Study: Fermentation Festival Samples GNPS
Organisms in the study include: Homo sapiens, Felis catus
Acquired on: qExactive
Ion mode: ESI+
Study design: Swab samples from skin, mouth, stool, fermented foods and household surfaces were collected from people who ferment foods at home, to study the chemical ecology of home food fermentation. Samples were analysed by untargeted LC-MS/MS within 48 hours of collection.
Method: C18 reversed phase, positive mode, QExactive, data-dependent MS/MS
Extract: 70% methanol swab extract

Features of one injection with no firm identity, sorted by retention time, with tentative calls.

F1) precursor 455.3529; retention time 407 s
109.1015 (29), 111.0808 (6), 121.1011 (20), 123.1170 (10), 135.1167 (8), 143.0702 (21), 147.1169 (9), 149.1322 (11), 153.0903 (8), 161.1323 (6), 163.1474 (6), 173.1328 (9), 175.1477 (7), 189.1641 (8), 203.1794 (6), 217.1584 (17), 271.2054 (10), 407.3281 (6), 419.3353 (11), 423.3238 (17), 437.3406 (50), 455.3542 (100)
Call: By mass alone: 173.1328 C13H17+, 163.1474 C12H19+, 161.1323 C12H17+, 149.1322 C11H17+, 147.1169 C11H15+, 143.0702 C7H11O3+, 135.1167 C10H15+, 123.1170 C9H15+, 121.1011 C9H13+, 111.0808 C7H11O+, 109.1015 C8H13+. Formula: undetermined. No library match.

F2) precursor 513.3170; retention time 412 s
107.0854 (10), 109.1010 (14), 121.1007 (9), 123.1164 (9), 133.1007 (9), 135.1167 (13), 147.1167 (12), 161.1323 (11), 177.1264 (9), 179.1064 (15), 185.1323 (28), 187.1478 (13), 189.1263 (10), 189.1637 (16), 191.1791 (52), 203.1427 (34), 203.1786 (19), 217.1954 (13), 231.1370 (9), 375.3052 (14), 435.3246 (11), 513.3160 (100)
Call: By mass alone: 161.1323 C12H17+, 147.1167 C11H15+, 135.1167 C10H15+, 133.1007 C10H13+, 123.1164 C9H15+, 121.1007 C9H13+, 109.1010 C8H13+, 107.0854 C8H11+. Formula: undetermined. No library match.

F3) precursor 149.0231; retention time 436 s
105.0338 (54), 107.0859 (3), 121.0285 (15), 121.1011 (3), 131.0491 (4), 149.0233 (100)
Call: Formula: undetermined. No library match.

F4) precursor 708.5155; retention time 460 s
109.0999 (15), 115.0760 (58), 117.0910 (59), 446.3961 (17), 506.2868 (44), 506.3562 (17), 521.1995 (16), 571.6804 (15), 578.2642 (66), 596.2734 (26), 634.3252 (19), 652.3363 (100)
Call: By mass alone: 117.0910 C6H13O2+, 115.0760 C6H11O2+. Formula: undetermined. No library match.

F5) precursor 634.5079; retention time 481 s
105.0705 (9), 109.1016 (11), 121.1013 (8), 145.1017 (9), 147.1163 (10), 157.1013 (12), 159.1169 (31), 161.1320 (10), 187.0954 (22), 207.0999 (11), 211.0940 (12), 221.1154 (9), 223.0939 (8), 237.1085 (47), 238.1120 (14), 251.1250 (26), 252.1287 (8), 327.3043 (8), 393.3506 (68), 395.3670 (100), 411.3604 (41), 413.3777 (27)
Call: By mass alone: 161.1320 C12H17+, 159.1169 C12H15+, 157.1013 C12H13+, 147.1163 C11H15+, 145.1017 C11H13+, 121.1013 C9H13+, 109.1016 C8H13+, 105.0705 C8H9+. Formula: undetermined. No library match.

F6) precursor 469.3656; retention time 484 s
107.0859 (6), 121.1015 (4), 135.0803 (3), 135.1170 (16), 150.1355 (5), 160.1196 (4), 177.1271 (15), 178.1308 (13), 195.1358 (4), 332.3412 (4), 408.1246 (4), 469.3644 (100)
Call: By mass alone: 135.1170 C10H15+, 135.0803 C9H11O+, 121.1015 C9H13+, 107.0859 C8H11+. Formula: undetermined. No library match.

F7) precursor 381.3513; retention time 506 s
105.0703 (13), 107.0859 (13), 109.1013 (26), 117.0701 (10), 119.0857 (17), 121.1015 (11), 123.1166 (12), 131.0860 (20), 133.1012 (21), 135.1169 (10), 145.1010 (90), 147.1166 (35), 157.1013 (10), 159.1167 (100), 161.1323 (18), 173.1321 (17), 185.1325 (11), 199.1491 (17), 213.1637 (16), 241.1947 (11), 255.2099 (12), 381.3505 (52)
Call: By mass alone: 173.1321 C13H17+, 161.1323 C12H17+, 159.1167 C12H15+, 157.1013 C12H13+, 147.1166 C11H15+, 145.1010 C11H13+, 135.1169 C10H15+, 133.1012 C10H13+, 131.0860 C10H11+, 123.1166 C9H15+, 121.1015 C9H13+, 119.0857 C9H11+, 117.0701 C9H9+, 109.1013 C8H13+, 107.0859 C8H11+, 105.0703 C8H9+. Formula: undetermined. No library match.

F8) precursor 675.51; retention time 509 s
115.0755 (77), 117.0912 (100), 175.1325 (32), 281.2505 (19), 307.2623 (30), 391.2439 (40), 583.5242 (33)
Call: By mass alone: 117.0912 C6H13O2+, 115.0755 C6H11O2+. Formula: undetermined. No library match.

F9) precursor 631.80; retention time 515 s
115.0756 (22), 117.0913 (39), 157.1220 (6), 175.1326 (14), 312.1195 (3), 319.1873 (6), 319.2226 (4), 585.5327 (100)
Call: By mass alone: 157.1220 C9H17O2+, 117.0913 C6H13O2+, 115.0756 C6H11O2+. Formula: undetermined. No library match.

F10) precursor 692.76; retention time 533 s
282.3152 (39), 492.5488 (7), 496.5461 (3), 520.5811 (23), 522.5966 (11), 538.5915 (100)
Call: Reads as inorganic or metal-containing ion.

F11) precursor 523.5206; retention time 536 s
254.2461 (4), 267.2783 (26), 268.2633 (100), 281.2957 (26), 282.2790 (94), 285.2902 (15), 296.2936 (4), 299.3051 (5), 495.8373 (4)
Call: Formula: undetermined. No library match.

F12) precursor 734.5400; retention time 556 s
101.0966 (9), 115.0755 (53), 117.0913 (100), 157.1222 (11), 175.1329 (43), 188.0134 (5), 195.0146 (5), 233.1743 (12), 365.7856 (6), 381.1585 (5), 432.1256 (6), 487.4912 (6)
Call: By mass alone: 157.1222 C9H17O2+, 117.0913 C6H13O2+, 115.0755 C6H11O2+, 101.0966 C6H13O+. Formula: undetermined. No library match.

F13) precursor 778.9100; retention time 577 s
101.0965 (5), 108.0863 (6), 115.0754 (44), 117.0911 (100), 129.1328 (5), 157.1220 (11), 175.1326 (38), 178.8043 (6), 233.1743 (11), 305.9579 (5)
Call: By mass alone: 117.0911 C6H13O2+, 115.0754 C6H11O2+, 101.0965 C6H13O+. Formula: undetermined. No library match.

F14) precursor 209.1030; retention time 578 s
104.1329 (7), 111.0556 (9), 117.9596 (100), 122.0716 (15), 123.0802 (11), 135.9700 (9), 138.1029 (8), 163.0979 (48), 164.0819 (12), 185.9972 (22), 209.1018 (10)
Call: By mass alone: 163.0979 C8H11N4+, 111.0556 C5H7N2O+. Formula: undetermined. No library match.

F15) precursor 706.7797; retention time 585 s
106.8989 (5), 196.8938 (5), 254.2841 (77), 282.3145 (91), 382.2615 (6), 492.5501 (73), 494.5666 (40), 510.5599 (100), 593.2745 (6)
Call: Formula: undetermined. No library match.
